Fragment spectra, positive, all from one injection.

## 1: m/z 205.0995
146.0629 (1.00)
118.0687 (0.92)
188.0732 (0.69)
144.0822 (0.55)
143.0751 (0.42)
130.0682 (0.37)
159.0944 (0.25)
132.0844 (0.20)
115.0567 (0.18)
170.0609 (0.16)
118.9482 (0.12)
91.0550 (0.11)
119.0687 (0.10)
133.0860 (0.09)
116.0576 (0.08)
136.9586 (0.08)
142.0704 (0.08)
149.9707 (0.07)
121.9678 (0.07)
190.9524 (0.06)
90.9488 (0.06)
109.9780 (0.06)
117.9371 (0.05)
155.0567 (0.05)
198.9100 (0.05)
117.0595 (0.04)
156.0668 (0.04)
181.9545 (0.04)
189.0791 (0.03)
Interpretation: Ion formula C11H13N2O2+; adduct and structure open. This scan alone may not settle the call. Much of the strong signal is not assigned to this ion. Observed at 112 s.

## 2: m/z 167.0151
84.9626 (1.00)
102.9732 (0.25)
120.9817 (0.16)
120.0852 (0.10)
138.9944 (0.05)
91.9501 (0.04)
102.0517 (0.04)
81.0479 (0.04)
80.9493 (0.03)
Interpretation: Reads as inorganic or metal-containing ion. Confidence 0.80. Observed at 113 s.

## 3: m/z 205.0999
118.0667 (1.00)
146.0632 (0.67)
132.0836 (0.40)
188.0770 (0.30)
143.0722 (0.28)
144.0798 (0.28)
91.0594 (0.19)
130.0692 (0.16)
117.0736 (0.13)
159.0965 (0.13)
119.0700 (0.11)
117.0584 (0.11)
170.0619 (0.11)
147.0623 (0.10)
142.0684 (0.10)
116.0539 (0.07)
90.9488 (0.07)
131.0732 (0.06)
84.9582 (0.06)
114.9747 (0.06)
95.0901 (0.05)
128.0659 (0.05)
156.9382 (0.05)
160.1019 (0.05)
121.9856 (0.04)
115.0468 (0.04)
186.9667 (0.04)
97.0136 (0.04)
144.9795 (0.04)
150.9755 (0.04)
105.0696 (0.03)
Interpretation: Losses from the precursor: H2O + NH3 to 170.0619, C2H5NO2 to 130.0692. Ranked ion formulas (unconfirmed): C8H17N2O2S+, score 0.62. If right, neutral C8H16N2O2S, [M+H]+. Under C8H17N2O2S+: main product ions: 159.0965 C7H15N2S+, 146.0632 C6H12NOS+, 142.0684 C7H12NS+, 132.0836 C6H14NS+, 130.0692 C6H12NS+, 118.0667 C8H8N+, 117.0736 C6H13S+, 116.0539 C5H10NS+. Observed at 113 s.

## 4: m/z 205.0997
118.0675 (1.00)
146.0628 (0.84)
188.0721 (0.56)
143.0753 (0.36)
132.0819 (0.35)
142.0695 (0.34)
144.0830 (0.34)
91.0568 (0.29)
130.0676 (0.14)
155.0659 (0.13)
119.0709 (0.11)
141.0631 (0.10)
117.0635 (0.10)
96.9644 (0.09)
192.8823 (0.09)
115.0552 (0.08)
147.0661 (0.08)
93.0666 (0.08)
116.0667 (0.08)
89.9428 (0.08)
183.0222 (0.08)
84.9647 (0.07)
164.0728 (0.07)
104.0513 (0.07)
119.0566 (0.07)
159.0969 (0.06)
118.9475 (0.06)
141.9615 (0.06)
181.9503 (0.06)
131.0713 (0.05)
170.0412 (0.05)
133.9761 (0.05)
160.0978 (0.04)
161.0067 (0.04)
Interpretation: Losses from the precursor: NH3 to 188.0721, C2H5NO2 to 130.0676. Small ions: 132.0819 C9H10N+, 115.0552 C9H7+. Observed at 114 s.

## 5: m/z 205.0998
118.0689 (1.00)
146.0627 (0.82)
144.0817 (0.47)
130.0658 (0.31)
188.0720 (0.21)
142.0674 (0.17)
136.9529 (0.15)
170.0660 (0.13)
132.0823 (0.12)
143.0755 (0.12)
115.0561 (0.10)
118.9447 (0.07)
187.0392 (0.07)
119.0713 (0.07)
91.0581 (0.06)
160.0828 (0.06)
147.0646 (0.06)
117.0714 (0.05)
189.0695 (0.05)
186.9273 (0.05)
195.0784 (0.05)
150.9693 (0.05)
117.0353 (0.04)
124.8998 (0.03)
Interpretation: Small ions: 144.0817 C10H10N+, 130.0658 C9H8N+. Observed at 115 s.

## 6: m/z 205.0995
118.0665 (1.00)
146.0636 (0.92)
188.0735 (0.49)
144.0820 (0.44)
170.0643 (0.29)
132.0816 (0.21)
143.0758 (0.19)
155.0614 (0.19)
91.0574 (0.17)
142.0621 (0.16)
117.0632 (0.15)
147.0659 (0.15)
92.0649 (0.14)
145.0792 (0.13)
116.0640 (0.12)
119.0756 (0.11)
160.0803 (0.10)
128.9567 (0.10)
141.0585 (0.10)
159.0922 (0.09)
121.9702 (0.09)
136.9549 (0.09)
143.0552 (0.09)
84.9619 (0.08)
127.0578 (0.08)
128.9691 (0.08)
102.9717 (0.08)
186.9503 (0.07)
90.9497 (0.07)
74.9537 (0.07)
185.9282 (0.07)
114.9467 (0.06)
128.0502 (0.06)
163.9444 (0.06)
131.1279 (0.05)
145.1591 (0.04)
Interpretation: Ion formula C11H13N2O2+; adduct and structure open. This scan alone may not settle the call. Observed at 116 s.

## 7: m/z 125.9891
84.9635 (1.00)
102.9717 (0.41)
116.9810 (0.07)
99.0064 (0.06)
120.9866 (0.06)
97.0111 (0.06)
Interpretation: Reads as inorganic or metal-containing ion. Confidence 0.80. Observed at 118 s.

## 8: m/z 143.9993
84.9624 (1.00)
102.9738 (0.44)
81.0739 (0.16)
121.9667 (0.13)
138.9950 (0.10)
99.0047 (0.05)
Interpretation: Reads as inorganic or metal-containing ion. Confidence 0.80. Observed at 125 s.

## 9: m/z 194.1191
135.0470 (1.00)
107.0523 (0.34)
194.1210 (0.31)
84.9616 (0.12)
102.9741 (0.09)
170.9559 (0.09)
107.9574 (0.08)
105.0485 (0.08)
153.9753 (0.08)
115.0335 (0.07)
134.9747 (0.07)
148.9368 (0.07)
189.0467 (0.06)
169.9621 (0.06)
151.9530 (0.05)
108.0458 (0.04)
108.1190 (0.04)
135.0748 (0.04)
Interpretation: Ion formula C11H16NO2+; adduct and structure open. This scan alone may not settle the call. Much of the strong signal is not assigned to this ion. Observed at 130 s.

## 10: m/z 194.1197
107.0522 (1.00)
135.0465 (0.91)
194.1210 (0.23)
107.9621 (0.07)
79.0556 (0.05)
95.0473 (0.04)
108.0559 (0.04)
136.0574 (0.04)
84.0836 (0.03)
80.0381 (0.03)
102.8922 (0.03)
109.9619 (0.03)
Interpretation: Ion formula C11H16NO2+; adduct and structure open. This scan alone may not settle the call. Much of the strong signal is not assigned to this ion. Observed at 130 s.

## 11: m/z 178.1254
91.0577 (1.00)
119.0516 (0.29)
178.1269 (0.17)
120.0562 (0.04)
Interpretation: Losses from the precursor: C3H9N to 119.0516. Ranked ion formulas (unconfirmed): C8H20NOS+, score 0.50. Observed at 131 s.

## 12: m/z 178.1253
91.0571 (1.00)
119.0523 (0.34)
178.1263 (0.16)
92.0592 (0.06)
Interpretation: Losses from the precursor: C3H9N to 119.0523. Ranked ion formulas (unconfirmed): C8H20NOS+, score 0.48. Observed at 133 s.

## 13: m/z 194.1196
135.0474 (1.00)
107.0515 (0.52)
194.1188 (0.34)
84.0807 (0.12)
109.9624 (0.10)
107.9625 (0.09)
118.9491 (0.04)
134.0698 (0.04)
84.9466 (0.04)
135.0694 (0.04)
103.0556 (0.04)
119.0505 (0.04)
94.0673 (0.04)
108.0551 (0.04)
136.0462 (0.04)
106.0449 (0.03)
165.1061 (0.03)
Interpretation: Ion formula C11H16NO2+; adduct and structure open. This scan alone may not settle the call. Much of the strong signal is not assigned to this ion. Observed at 133 s.

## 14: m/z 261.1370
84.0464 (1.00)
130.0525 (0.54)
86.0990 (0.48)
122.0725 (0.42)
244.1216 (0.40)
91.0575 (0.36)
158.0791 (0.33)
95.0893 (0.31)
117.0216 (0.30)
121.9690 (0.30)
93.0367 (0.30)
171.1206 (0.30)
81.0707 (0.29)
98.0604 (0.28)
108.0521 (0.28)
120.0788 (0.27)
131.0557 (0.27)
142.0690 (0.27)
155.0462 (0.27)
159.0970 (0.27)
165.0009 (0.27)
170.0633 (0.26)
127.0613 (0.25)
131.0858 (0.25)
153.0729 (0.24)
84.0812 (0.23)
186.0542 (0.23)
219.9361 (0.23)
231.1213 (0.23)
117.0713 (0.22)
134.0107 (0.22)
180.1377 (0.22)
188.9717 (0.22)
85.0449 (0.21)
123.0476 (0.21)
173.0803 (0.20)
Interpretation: Small ions: 131.0858 C10H11+, 84.0812 C5H10N+, 81.0707 C6H9+. Observed at 134 s.

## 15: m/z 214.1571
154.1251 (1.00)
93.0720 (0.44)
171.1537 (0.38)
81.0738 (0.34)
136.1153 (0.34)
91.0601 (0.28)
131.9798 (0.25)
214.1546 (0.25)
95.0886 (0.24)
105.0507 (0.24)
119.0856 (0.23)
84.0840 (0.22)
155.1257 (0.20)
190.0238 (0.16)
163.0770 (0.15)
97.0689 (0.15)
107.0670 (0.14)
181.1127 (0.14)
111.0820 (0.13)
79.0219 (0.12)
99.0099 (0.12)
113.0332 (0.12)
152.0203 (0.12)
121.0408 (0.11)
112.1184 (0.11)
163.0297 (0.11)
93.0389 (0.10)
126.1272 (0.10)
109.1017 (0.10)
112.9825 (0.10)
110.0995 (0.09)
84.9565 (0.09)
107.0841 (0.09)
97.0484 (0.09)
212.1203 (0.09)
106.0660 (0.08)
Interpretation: Small ions: 126.1272 C8H16N+, 111.0820 C7H11O+, 109.1017 C8H13+, 106.0660 C7H8N+. Observed at 135 s.

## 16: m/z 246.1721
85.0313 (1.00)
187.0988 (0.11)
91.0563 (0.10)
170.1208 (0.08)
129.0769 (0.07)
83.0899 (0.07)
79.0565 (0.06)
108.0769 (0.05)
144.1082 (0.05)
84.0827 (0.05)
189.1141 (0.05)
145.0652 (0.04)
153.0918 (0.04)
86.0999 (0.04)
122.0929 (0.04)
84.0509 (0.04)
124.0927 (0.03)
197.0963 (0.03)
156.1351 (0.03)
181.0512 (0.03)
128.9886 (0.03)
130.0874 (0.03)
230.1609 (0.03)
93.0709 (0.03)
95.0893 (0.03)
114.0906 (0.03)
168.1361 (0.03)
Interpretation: Best ion formula, uncertain: C12H24NO4+. Much of the strong signal is not assigned to this ion. Observed at 136 s.

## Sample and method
Source: Mus musculus
Mass spectrometer: maXis
Material: ear tissue
Title: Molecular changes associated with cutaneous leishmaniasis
